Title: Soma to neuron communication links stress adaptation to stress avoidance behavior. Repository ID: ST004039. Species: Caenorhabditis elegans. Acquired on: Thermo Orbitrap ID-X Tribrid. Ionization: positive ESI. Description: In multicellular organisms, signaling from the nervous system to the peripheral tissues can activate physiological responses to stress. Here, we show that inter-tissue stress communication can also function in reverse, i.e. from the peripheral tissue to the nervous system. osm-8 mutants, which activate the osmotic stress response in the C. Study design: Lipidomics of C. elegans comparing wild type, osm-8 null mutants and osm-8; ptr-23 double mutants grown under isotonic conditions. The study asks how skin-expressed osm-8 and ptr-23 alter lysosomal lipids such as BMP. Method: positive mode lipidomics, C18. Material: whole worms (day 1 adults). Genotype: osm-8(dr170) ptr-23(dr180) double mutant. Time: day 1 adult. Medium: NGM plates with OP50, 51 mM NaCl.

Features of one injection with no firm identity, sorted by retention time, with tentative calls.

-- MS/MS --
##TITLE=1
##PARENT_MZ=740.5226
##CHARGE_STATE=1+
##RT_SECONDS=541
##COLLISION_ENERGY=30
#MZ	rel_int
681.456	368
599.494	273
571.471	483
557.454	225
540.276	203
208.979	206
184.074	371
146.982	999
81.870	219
Ion formula C41H75NO8P+; adduct and structure open. Much of the strong signal is not assigned to this ion.

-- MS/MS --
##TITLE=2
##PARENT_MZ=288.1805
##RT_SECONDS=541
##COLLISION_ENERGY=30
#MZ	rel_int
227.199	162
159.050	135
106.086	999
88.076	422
Ion formula C14H26NO5+; adduct and structure open. This scan alone may not settle the call. The spectrum may be mixed.
Chance of each structure for C14H25NO5 [M+H]+: O=C(O)CC1(CC(=O)N(CCO)CCO)CCCCC1: 28%; not listed: 72%
Fragment ions: 88.076 C4H10NO+; 106.086 C4H12NO2+ (loss of C10H14O3)

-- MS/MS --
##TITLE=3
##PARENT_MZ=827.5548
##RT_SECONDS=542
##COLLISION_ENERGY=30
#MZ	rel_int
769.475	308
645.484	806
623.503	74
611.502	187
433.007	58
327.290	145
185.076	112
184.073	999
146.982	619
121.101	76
Fragments with one fitting formula: 121.101 C9H13+.

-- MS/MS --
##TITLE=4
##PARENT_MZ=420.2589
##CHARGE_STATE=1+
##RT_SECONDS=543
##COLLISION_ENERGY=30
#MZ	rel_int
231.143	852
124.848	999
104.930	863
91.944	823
Tentative composition C20H38NO8+. This ion alone may not settle the call. Much of the strong signal is not assigned to this ion.

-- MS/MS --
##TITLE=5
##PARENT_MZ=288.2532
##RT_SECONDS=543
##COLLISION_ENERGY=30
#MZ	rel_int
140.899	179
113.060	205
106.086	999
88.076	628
Tentatively Lauryl diethanolamide, CCCCCCCCCCCC(=O)N(CCO)CCO or a related isomer (C16H33NO3, [M+H]+). The spectrum may be mixed.
Chance of each structure for C16H33NO3 [M+H]+: Lauryl diethanolamide, CCCCCCCCCCCC(=O)N(CCO)CCO: 32%; not listed: 68%
Fragment ions: 88.076 C4H10NO+; 106.086 C4H12NO2+ (loss of C12H22O); 113.060 C6H9O2+ (loss of C10H25NO)

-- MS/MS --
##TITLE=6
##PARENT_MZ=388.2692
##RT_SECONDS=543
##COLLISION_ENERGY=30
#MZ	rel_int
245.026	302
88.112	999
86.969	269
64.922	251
Tentative composition C20H38NO6+. This scan alone may not settle the call. The spectrum may be mixed.
Fragment ions: 88.112 C5H14N+

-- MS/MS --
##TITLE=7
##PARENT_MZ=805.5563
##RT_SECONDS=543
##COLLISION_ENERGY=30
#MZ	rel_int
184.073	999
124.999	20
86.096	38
Lipid PC 38:7 (C46H78NO8P, [M+H]+); chains and positions are not fixed. The selected precursor is its M+1 isotope peak.

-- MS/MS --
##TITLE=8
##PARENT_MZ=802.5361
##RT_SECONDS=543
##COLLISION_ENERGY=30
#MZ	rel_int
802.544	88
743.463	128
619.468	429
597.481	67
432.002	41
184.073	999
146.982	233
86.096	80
Tentative composition C44H78NNaO8P+. Likely class: Glycerophospholipids.
Fragment ions: 86.096 C5H12N+; 146.982 C2H5NaO4P+

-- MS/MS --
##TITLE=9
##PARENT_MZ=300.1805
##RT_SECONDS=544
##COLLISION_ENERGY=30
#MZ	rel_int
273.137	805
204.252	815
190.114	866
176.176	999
Tentative composition C15H26NO5+. This scan alone may not settle the call. Much of the strong signal is not assigned to this ion.

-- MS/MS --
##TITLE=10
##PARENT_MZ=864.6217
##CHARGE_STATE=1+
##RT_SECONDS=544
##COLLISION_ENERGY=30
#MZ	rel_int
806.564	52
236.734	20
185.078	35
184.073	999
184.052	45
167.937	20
Tentative composition C48H87N3O8P+. This ion alone may not settle the call.
Fragment ions: 184.073 C5H15NO4P+

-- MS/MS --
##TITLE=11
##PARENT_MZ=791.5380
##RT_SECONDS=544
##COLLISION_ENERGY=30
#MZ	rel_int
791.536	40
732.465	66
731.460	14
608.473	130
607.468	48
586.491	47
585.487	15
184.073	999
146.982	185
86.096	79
Tentative composition C43H78NNaO8P+. Likely class: Glycerophospholipids. The selected precursor is its M+1 isotope peak.

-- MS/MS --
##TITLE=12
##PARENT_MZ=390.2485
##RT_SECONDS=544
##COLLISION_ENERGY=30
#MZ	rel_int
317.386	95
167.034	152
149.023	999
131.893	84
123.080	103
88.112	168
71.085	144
Fragments with one fitting formula: 123.080 C8H11O+, 88.112 C5H14N+, 71.085 C5H11+.

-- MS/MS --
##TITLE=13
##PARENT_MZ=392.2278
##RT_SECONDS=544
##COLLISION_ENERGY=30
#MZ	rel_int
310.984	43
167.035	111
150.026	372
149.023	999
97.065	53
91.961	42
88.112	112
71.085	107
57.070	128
Tentative composition C18H34NO8+. The call may need more than this one scan. The spectrum may be mixed.
Fragment ions: 57.070 C4H9+; 71.085 C5H11+; 97.065 C6H9O+; 149.023 C8H5O3+; 167.035 C8H7O4+

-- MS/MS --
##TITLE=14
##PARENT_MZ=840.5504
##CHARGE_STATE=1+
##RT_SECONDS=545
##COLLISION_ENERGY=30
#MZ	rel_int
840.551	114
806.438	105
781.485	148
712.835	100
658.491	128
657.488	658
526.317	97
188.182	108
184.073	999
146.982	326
Tentative composition C47H80NNaO8P+. Likely class: Glycerophospholipids.
Fragment ions: 146.982 C2H5NaO4P+; 657.488 C44H65O4+ (loss of C3H15NNaO4P); 840.551 C47H80NNaO8P+ (precursor)

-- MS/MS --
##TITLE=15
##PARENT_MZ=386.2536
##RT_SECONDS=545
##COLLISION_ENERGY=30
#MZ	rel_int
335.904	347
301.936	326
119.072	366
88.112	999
Tentative composition C20H36NO6+. This scan alone may not settle the call. The spectrum may be mixed.

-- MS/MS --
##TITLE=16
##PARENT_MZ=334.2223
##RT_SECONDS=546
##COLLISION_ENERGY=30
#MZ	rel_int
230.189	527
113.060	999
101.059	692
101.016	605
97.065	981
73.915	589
Ion formula C16H32NO6+; adduct and structure open. This scan alone may not settle the call. The spectrum may be mixed.
Fragment ions: 97.065 C6H9O+; 101.059 C5H9O2+; 113.060 C6H9O2+

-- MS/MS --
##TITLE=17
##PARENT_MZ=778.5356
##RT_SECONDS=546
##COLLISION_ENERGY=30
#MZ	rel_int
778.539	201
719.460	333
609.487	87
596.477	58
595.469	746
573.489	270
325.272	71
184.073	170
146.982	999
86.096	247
Ion C42H78NNaO8P+, likely [M+Na]+ of C42H78NO8P; structure open. Likely class: Glycerophospholipids. This scan alone may not settle the call.
Fragment ions: 86.096 C5H12N+; 146.982 C2H5NaO4P+; 573.489 C40H63NO+•; 596.477 C33H68NNaO4P+ (loss of C9H10O4); 609.487 C40H65O4+ (loss of C2H13NNaO4P); 719.460 C39H69NaO8P+ (loss of C3H9N); 778.539 C42H78NNaO8P+ (precursor)

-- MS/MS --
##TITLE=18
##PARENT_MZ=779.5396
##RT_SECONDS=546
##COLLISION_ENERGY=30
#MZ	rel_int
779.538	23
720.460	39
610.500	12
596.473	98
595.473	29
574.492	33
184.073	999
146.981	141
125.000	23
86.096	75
Ion formula C42H78NNaO8P+; adduct and structure open. Likely class: Glycerophospholipids. The selected precursor is its M+1 isotope peak.

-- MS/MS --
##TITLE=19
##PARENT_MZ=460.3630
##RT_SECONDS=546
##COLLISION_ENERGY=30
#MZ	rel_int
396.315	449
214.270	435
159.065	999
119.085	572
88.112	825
Ion formula C25H50NO6+; adduct and structure open. This scan alone may not settle the call. The spectrum may be mixed.
Fragment ions: 119.085 C9H11+; 159.065 C7H11O4+

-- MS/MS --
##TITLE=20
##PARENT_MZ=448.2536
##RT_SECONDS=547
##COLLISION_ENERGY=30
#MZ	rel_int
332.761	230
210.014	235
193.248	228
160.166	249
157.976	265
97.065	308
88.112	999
Fragments with one fitting formula: 97.065 C6H9O+, 88.112 C5H14N+. The spectrum may be mixed.

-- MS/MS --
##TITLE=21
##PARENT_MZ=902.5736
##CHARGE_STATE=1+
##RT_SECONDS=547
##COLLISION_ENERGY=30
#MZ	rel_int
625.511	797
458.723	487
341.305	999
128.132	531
Tentatively the lipid PI 38:5 (C47H81O13P, [M+NH4]+). This scan alone may not settle the call.
Fragment ions: 341.305 C21H41O3+

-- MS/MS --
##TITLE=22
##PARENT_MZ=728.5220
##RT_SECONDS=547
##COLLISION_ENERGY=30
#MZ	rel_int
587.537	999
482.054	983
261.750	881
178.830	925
Tentative composition C40H75NO8P+. This scan alone may not settle the call. Much of the strong signal is not assigned to this ion.

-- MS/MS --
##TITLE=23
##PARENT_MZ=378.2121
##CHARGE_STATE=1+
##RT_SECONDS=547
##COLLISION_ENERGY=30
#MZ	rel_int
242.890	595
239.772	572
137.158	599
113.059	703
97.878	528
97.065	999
Ion formula C17H32NO8+; adduct and structure open. This scan alone may not settle the call. Much of the strong signal is not assigned to this ion.

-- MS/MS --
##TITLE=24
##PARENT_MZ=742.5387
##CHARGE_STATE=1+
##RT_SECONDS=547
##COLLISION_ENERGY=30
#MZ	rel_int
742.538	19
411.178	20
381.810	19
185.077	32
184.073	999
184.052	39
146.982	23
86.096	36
Tentative composition C41H77NO8P+.
Fragment ions: 184.073 C5H15NO4P+; 742.538 C41H77NO8P+ (precursor)

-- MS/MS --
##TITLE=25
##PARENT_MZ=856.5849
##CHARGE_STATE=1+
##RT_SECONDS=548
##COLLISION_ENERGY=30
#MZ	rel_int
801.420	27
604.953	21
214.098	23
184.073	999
Tentative composition C50H83NO8P+. Likely class: Glycerophospholipids.
Fragment ions: 184.073 C5H15NO4P+

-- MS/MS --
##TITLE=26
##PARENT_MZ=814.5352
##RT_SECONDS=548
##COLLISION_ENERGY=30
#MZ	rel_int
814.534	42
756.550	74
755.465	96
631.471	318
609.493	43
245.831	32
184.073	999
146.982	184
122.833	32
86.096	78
Tentative composition C45H78NNaO8P+. Likely class: Glycerophospholipids. The spectrum may be mixed.
Fragment ions: 86.096 C5H12N+; 146.982 C2H5NaO4P+; 631.471 C42H63O4+ (loss of C3H15NNaO4P); 814.534 C45H78NNaO8P+ (precursor)

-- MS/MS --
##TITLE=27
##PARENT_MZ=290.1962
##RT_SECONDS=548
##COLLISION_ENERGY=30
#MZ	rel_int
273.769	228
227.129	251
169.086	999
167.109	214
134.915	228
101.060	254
Tentative composition C14H28NO5+. This scan alone may not settle the call. Much of the strong signal is not assigned to this ion. The spectrum may be mixed.

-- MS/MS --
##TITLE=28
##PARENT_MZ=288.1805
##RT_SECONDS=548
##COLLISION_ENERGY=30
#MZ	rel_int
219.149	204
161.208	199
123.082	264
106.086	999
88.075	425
Tentative composition C14H26NO5+. The spectrum may be mixed.
Fragment ions: 88.075 C4H10NO+; 106.086 C4H12NO2+ (loss of C10H14O3)

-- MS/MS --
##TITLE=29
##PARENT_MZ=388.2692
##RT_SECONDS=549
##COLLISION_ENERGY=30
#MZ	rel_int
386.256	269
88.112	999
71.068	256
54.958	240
Tentative composition C20H38NO6+. This ion alone may not settle the call. The spectrum may be mixed.
Fragment ions: 88.112 C5H14N+

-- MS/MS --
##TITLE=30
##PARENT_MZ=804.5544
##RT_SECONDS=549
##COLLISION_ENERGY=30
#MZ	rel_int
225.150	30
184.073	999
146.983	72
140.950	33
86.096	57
Tentative composition C44H80NNaO8P+. Likely class: Glycerophospholipids.
Fragment ions: 86.096 C5H12N+
